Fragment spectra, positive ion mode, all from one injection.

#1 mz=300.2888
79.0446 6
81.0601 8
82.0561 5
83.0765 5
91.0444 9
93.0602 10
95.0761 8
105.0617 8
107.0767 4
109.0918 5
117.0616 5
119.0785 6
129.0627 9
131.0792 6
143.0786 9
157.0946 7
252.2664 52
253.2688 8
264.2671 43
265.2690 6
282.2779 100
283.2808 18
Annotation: Likely formula C18H37NO2 ([M+H]+, ion C18H38NO2+). Observed at 351 s.

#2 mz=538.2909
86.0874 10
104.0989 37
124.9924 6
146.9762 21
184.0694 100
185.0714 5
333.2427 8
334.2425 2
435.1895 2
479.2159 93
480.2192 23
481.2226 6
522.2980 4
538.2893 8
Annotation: Ion formula probably C26H46NNaO7P+. This scan alone may not settle the call. Observed at 354 s.

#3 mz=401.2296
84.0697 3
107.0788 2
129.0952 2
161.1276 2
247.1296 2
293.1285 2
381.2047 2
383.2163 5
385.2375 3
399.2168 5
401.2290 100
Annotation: Ion formula probably C22H34NaO5+. This scan alone may not settle the call. Observed at 331 s.

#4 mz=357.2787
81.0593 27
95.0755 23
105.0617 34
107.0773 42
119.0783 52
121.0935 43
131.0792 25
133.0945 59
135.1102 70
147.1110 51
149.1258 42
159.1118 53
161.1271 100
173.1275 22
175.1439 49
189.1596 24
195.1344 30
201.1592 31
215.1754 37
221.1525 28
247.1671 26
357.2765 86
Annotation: No annotation. Observed at 343 s.

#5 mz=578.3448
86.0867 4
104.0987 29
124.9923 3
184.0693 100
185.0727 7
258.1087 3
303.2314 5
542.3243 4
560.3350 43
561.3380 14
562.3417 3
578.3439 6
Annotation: Ion formula probably C28H53NO9P+. Observed at 294 s.

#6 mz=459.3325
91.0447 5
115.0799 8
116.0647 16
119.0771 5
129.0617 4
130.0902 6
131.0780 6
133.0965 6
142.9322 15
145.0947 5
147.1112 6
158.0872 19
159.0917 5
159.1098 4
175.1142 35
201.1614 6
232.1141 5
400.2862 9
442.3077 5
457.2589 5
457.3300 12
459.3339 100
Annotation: Ion formula probably C26H43N4O3+. Observed at 345 s.

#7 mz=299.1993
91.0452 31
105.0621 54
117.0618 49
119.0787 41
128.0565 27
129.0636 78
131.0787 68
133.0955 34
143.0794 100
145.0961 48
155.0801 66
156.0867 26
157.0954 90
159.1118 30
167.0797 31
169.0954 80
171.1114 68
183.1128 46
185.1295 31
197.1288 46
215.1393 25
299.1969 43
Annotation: No confident match or formula. Observed at 311 s.

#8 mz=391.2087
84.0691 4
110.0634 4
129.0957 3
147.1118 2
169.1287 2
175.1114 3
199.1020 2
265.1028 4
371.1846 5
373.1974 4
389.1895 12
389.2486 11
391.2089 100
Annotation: Ion formula probably C20H32NaO6+. Observed at 294 s.

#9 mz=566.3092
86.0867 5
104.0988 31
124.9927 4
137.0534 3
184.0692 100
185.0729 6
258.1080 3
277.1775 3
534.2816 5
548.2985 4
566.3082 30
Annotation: Ion formula probably C26H49NO10P+. This ion alone may not settle the call. Observed at 308 s.

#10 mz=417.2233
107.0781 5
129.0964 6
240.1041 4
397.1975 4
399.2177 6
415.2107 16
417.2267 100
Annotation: Ion formula probably C22H34NaO6+. This scan alone may not settle the call. Observed at 317 s.

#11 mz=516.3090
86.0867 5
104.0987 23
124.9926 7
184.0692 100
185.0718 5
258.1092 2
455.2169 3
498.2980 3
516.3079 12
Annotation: The ion is C26H47NO7P+. This scan alone may not settle the call. Observed at 353 s.

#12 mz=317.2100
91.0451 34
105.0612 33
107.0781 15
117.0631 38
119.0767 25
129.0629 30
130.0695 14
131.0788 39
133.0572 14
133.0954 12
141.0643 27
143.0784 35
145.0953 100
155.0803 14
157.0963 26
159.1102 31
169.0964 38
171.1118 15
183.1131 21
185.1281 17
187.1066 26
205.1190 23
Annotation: Unknown. Observed at 352 s.

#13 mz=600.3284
86.0871 9
104.0992 30
105.1009 3
120.0744 4
184.0687 12
186.1228 3
197.1223 3
205.0912 3
215.1344 3
229.1529 3
242.1525 3
301.1504 3
361.2350 3
417.2610 41
418.2643 11
479.2231 4
538.2469 3
539.2283 3
541.2521 100 C25H43NaO9P+ (C3H9N lost)
542.2613 29 C25H44NaO9P+•
543.2583 8
600.3259 16 C28H52NNaO9P+ (precursor)
Annotation: Likely formula C28H52NO9P ([M+Na]+, ion C28H52NNaO9P+). Class: Glycerophospholipids. Observed at 302 s.

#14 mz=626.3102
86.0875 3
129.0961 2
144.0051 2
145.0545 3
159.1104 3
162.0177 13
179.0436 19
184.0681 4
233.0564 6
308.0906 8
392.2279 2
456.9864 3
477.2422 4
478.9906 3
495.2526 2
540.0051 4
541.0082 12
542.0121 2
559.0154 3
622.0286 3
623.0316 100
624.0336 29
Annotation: Ion formula probably C30H48N3O9S+. Some main peaks are unassigned, so the spectrum may be mixed. Observed at 299 s.

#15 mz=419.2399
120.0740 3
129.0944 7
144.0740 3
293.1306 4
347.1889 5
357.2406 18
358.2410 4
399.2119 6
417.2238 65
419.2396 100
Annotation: Ion formula probably C22H36NaO6+. This scan alone may not settle the call. Observed at 315 s.

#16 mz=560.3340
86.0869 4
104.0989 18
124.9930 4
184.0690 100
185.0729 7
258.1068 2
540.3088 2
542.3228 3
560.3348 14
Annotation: The ion is C28H51NO8P+. This scan alone may not settle the call. Observed at 327 s.

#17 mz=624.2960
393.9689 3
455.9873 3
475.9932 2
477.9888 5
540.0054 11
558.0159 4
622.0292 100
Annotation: Ion formula probably C30H46N3O9S+. This scan alone may not settle the call. Some main peaks are unassigned, so the spectrum may be mixed. Observed at 304 s.

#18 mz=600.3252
86.0869 8
104.0984 21
110.0624 5
120.0739 4
129.0979 3
136.0686 4
146.9749 5
183.1448 2
184.0676 6
303.2323 4 C20H31O2+
361.2379 3
373.2000 3
417.2600 45
418.2657 14
479.2183 4
539.2435 4
541.2531 100 C25H43NaO9P+ (C3H9N lost)
542.2570 39
543.2616 6
600.3279 15 C28H52NNaO9P+ (precursor)
Annotation: Likely formula C28H52NO9P ([M+Na]+, ion C28H52NNaO9P+). This scan alone may not settle the call. Observed at 296 s.

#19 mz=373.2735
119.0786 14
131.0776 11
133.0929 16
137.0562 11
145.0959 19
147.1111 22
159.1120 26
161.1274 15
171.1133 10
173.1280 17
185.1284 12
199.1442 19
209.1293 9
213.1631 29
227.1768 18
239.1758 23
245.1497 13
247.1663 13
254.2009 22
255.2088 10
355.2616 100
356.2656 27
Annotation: The ion is C24H37O3+. Some main peaks are unassigned, so the spectrum may be mixed. Observed at 338 s.

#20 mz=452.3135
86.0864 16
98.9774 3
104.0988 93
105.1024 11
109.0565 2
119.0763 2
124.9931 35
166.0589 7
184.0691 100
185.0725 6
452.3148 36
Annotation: The ion is C22H47NO6P+. This scan alone may not settle the call. Some main peaks are unassigned, so the spectrum may be mixed. Observed at 355 s.

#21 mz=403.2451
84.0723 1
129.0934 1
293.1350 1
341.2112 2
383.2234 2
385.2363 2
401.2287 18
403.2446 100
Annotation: Likely formula C22H36O5 ([M+Na]+, ion C22H36NaO5+). Observed at 333 s.

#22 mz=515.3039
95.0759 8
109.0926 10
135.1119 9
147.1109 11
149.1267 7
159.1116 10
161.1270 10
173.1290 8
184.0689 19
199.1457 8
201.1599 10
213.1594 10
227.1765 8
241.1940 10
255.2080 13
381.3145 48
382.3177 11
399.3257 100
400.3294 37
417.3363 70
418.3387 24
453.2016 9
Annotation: Unknown. Observed at 345 s.

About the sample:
Sample origin: Kyphosus hawaiiensis
Acquired on: maXis
Preparation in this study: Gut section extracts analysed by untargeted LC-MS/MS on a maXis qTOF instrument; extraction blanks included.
Treatment: wild diet
Material: gut (foregut or midgut)
Setting: wild-caught
Title: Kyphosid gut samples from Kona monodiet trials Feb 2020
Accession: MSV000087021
